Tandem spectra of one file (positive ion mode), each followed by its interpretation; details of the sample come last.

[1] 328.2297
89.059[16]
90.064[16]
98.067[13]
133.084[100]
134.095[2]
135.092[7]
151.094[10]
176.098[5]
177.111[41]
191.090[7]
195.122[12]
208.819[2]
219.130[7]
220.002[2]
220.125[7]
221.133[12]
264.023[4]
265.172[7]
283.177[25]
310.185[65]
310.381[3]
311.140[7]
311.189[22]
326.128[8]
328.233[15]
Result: Tentative composition C14H34NO7+. A better scan would help confirm this. Elutes at 2.2 min.
Ranked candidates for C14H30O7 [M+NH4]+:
- CCOCCOCCOCCOCCOCCOCCO (33%)
- none of these (67%)
Peak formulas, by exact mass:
- 89.059 C4H9O2+
- 133.084 C6H13O3+
- 177.111 C8H17O4+
- 195.122 C8H19O5+
- 283.177 C12H27O7+ loss of C2H7N
- 328.233 C14H34NO7+ (precursor)

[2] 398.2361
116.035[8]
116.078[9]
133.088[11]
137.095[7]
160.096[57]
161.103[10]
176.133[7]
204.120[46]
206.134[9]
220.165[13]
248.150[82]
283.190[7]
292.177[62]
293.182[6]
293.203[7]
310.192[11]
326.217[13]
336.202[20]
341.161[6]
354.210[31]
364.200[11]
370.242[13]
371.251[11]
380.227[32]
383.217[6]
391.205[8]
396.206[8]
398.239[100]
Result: C17H36NO9+; most likely C17H35NO9 as [M+H]+. No structure assigned. A better scan would help confirm this. Elutes at 2.3 min.
Ranked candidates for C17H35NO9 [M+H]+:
- O=CN(CCOCCOCCOCCO)CCOCCOCCOCCO (in silico) (10%)
- none of these (90%)
Peak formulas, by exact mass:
- 116.035 C4H6NO3+
- 137.095 C9H13O+
- 160.096 C7H14NO3+
- 248.150 C11H22NO5+
- 283.190 C16H27O4+
- 292.177 C13H26NO6+
- 326.217 C14H32NO7+ loss of C3H4O2
- 336.202 C15H30NO7+ loss of C2H6O2
- 354.210 C15H32NO8+ loss of C2H4O
- 364.200 C16H30NO8+ loss of CH6O
- 370.242 C16H36NO8+ loss of CO
- 380.227 C17H34NO8+ loss of H2O
- 398.239 C17H36NO9+ (precursor)

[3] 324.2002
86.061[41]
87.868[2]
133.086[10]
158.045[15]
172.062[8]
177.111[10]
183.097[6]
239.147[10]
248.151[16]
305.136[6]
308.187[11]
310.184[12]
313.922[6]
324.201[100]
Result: Tentative composition C14H30NO7+. Another ion of the same compound would help confirm this. Elutes at 2.3 min.
Peak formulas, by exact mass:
- 86.061 C4H8NO+
- 133.086 C6H13O3+
- 158.045 C6H8NO4+
- 172.062 C7H10NO4+
- 177.111 C8H17O4+
- 239.147 C10H23O6+ loss of C4H7NO
- 248.151 C11H22NO5+ loss of C3H8O2
- 310.184 C13H28NO7+ loss of CH2
- 324.201 C14H30NO7+ (precursor)

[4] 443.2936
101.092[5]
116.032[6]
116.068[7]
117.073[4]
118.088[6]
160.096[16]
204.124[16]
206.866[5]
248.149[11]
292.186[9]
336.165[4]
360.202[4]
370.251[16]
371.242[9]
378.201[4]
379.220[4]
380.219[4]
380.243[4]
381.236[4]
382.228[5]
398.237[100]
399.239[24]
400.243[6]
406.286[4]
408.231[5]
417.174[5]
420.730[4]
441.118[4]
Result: Mass differences fit C2H7N to 398.237. By mass alone: 116.032 C4H6NO3+. Elutes at 2.3 min.

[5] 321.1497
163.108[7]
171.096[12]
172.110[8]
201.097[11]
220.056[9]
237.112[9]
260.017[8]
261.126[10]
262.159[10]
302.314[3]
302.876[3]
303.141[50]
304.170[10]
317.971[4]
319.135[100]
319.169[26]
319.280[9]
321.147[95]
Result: Mass differences fit H2O to 303.141, C2H4O2 to 261.126. Elutes at 2.1 min.

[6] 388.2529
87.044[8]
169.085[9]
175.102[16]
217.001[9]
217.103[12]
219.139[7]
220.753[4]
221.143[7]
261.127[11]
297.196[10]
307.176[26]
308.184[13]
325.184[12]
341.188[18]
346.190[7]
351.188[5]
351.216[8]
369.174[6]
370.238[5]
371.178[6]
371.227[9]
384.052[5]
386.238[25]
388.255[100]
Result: Tentative composition C16H38NO9+. A better scan would help confirm this. Elutes at 2.2 min.

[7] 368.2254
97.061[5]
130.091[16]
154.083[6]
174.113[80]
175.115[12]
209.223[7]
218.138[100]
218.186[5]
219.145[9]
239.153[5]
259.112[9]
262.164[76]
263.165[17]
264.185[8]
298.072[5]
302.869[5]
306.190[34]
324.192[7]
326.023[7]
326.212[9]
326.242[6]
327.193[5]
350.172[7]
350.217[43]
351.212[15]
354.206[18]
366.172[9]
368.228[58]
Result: Tentative composition C16H34NO8+. Another ion of the same compound would help confirm this. Elutes at 2.3 min.
Peak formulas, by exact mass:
- 174.113 C8H16NO3+
- 218.138 C10H20NO4+
- 262.164 C12H24NO5+
- 306.190 C14H28NO6+ loss of C2H6O2
- 350.217 C16H32NO7+ loss of H2O
- 368.228 C16H34NO8+ (precursor)

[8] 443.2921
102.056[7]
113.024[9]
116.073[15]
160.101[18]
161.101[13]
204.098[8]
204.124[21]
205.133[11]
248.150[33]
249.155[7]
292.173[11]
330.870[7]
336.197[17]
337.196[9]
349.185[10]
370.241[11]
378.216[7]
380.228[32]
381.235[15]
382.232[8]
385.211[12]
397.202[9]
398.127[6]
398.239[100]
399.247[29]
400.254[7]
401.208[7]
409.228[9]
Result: By mass alone: 113.024 C5H5O3+, 102.056 C4H8NO2+. Elutes at 2.3 min.

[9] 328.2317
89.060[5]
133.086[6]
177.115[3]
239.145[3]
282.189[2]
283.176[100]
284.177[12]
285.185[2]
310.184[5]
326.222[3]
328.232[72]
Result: Tentatively CCOCCOCCOCCOCCOCCOCCO (C14H30O7, [M+NH4]+). A better scan would help confirm this. Elutes at 2.1 min.
Ranked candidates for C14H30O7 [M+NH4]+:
- CCOCCOCCOCCOCCOCCOCCO (56%)
- none of these (44%)
Peak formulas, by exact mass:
- 89.060 C4H9O2+
- 133.086 C6H13O3+
- 283.176 C12H27O7+ loss of C2H7N
- 328.232 C14H34NO7+ (precursor)

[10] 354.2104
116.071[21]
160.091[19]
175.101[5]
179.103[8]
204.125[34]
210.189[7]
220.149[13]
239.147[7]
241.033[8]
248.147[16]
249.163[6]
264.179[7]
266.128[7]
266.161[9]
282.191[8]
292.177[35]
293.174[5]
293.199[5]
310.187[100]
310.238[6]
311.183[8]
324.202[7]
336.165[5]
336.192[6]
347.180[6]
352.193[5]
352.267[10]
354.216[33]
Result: C15H32NO8+; most likely C15H31NO8 as [M+H]+. No structure assigned. A better scan would help confirm this. Elutes at 2.1 min.
Peak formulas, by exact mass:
- 116.071 C5H10NO2+
- 239.147 C10H23O6+
- 248.147 C11H22NO5+
- 264.179 C12H26NO5+ loss of C3H6O3
- 266.161 C11H24NO6+ loss of C4H8O2
- 282.191 C12H28NO6+ loss of C3H4O2
- 292.177 C13H26NO6+ loss of C2H6O2
- 310.187 C13H28NO7+ loss of C2H4O
- 324.202 C14H30NO7+ loss of CH2O
- 354.216 C15H32NO8+ (precursor)

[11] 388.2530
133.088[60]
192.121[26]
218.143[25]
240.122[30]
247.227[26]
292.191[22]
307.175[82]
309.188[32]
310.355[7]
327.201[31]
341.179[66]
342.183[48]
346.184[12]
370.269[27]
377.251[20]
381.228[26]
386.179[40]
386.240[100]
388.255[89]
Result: Ion formula C16H38NO9+; adduct and structure open. A better scan would help confirm this. Elutes at 2.2 min.

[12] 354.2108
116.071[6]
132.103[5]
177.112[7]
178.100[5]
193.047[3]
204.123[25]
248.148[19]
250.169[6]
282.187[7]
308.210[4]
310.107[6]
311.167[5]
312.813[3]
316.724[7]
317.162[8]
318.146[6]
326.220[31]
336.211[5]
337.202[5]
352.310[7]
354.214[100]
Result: C15H32NO8+; most likely C15H31NO8 as [M+H]+. No structure assigned. A better scan would help confirm this. Elutes at 2.3 min.
Peak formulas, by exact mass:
- 116.071 C5H10NO2+
- 132.103 C6H14NO2+
- 177.112 C8H17O4+
- 193.047 C10H9O4+
- 204.123 C9H18NO4+
- 248.148 C11H22NO5+
- 311.167 C13H27O8+ loss of C2H5N
- 326.220 C14H32NO7+ loss of CO
- 354.214 C15H32NO8+ (precursor)

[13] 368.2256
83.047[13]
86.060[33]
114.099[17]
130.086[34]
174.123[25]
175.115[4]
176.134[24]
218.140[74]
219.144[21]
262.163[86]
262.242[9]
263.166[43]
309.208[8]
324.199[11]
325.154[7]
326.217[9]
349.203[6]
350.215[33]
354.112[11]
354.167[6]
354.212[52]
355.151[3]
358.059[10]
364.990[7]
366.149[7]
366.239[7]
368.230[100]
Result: Tentative composition C16H34NO8+. Another ion of the same compound would help confirm this. Elutes at 2.4 min.
Peak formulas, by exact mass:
- 86.060 C4H8NO+
- 130.086 C6H12NO2+
- 218.140 C10H20NO4+
- 262.163 C12H24NO5+
- 324.199 C14H30NO7+ loss of C2H4O
- 326.217 C14H32NO7+ loss of C2H2O
- 350.215 C16H32NO7+ loss of H2O
- 354.212 C15H32NO8+ loss of CH2
- 368.230 C16H34NO8+ (precursor)

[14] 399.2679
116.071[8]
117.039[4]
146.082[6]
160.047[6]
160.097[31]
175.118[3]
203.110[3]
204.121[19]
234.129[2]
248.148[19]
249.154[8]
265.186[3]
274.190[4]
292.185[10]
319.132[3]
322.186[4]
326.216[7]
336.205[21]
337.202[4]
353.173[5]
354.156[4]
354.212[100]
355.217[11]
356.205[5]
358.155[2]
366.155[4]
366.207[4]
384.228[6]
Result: Mass differences fit C2H7N to 354.212. By mass alone: 116.071 C5H10NO2+. Elutes at 2.2 min.

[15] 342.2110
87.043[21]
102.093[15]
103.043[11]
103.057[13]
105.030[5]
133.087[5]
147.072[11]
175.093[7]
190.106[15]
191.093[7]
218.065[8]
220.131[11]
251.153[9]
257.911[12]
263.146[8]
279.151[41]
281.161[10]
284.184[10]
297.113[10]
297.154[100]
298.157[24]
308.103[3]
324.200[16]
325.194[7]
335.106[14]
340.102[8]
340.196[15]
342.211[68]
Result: Mass differences fit H2O to 324.200, C2H7N to 297.154. By mass alone: 87.043 C4H7O2+. Elutes at 2.1 min.

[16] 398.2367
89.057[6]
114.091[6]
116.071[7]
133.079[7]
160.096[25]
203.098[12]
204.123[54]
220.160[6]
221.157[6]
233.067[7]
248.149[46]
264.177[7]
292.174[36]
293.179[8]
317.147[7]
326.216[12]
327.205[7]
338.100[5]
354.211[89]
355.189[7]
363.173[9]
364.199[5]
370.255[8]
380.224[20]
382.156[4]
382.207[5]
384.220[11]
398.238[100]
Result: C17H36NO9+; most likely C17H35NO9 as [M+H]+. No structure assigned. A better scan would help confirm this. Elutes at 2.3 min.
Ranked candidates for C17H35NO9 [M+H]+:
- O=CN(CCOCCOCCOCCO)CCOCCOCCOCCO (in silico) (10%)
- none of these (90%)
Peak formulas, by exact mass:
- 114.091 C6H12NO+
- 116.071 C5H10NO2+
- 160.096 C7H14NO3+
- 204.123 C9H18NO4+
- 248.149 C11H22NO5+
- 292.174 C13H26NO6+
- 326.216 C14H32NO7+ loss of C3H4O2
- 354.211 C15H32NO8+ loss of C2H4O
- 364.199 C16H30NO8+ loss of CH6O
- 380.224 C17H34NO8+ loss of H2O
- 382.207 C16H32NO9+ loss of CH4
- 384.220 C16H34NO9+ loss of CH2
- 398.238 C17H36NO9+ (precursor)

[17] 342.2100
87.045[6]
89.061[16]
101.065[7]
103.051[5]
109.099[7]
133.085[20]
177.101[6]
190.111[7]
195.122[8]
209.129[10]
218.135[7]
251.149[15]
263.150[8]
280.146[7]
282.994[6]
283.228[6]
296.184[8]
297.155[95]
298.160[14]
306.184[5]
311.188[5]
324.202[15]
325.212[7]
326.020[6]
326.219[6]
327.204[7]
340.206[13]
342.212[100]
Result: Mass differences fit H2O to 324.202, C2H7N to 297.155, C3H9NO2 to 251.149. Tentative formulas, best first: C14H32NO8+ (score 0.62, explains 68%). Assuming C14H32NO8+: peaks explained: 324.202 C14H30NO7+, 297.155 C12H25O8+, 263.150 C12H23O6+, 251.149 C11H23O6+, 195.122 C8H19O5+, 133.085 C6H13O3+, 109.099 C8H13+, 89.061 C4H9O2+, 87.045 C4H7O2+. Elutes at 2.2 min.

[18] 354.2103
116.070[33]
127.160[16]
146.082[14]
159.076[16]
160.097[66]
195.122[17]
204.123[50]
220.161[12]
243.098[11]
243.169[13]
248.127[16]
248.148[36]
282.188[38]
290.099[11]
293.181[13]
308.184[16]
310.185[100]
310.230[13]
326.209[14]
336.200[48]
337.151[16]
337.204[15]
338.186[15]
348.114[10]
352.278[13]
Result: Mass differences fit H2O to 336.200. Tentative formulas, best first: C15H32NO8+ (score 0.78, explains 70%). Assuming C15H32NO8+: assigned ions: 336.200 C15H30NO7+, 310.185 C13H28NO7+, 282.188 C12H28NO6+, 248.148 C11H22NO5+, 204.123 C9H18NO4+, 195.122 C8H19O5+, 160.097 C7H14NO3+, 146.082 C6H12NO3+, 116.070 C5H10NO2+. Elutes at 2.1 min.

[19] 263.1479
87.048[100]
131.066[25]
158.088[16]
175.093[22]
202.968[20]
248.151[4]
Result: Tentative composition C12H23O6+. A better scan would help confirm this. Much of the strong signal is not assigned to this ion. Elutes at 2.1 min.

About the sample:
MS platform: maXis
Run type: blank
Title: skin swabs
MassIVE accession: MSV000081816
